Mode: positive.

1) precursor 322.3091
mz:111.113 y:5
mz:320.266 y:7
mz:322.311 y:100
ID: Tentative composition C21H40NO+. This ion alone may not settle the call. Observed at 553 s.

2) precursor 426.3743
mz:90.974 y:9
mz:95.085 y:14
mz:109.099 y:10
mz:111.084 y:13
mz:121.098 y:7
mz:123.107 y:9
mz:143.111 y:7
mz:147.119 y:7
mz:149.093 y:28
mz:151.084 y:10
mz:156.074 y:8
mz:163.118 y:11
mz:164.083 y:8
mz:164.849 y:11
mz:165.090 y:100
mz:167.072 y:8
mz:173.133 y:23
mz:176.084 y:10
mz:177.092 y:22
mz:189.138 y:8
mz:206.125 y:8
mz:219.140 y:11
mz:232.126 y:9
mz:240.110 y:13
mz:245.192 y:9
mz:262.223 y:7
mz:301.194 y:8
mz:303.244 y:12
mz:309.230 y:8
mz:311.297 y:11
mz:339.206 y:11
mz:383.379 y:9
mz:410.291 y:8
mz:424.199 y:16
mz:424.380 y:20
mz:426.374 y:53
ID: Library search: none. No formula scored well. Low-mass fragments fit 95.085 C7H11+. Observed at 555 s.

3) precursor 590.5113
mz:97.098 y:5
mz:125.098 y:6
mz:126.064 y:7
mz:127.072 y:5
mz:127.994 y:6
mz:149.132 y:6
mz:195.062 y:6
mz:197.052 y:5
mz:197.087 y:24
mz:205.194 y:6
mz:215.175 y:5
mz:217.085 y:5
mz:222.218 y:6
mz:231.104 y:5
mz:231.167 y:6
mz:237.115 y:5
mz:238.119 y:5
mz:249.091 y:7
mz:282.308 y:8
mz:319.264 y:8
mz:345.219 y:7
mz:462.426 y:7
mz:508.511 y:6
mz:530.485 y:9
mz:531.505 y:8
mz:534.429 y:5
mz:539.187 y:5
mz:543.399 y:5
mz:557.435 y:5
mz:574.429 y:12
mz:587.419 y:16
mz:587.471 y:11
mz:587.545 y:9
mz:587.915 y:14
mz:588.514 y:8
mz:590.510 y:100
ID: Tentative composition C35H69NNaO4+. This ion alone may not settle the call. Observed at 594 s.

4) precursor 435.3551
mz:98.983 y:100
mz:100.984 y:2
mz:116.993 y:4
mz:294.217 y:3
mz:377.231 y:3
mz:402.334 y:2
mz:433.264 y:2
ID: [M+H]+ of C24H51O4P; best candidate, uncertain: Tris(2-ethylhexyl)phosphate, CCCCC(CC)COP(=O)(OCC(CC)CCCC)OCC(CC)CCCC. Class: Organic phosphoric acids and derivatives. A better scan would help confirm this. Confidence 0.55. Observed at 610 s.
Structure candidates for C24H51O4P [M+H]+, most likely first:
- Tris(2-ethylhexyl)phosphate, CCCCC(CC)COP(=O)(OCC(CC)CCCC)OCC(CC)CCCC (55%)
- didodecyl hydrogen phosphate, CCCCCCCCCCCCOP(=O)(O)OCCCCCCCCCCCC (4%)
- trioctyl phosphate, CCCCCCCCOP(=O)(OCCCCCCCC)OCCCCCCCC (3%)
- not listed (38%)
Peaks:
- 98.983 H4O4P+

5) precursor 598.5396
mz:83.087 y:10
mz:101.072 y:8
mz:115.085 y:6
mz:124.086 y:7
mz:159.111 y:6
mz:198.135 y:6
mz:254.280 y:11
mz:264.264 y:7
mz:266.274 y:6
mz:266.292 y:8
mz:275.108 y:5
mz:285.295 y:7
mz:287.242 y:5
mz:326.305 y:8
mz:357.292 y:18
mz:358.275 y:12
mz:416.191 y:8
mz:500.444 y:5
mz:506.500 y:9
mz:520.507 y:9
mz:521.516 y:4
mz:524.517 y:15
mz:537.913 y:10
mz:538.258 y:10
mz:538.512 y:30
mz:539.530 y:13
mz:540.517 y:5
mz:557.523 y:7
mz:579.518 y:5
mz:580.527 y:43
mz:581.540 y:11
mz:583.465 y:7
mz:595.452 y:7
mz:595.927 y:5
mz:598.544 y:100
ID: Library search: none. No formula scored well. Losses from the precursor: H2O to 580.527. Low-mass fragments fit 115.085 C5H11N2O+. Observed at 590 s.

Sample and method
Organism or sample type: Homo sapiens
Mass spectrometer: maXis impact HD
Preparation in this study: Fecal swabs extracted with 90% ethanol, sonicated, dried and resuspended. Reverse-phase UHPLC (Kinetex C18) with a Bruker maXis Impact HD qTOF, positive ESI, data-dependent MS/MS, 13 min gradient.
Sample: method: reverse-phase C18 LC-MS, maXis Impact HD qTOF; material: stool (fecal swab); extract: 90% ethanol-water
Dataset: American Gut Phase 1 - Metabolomics
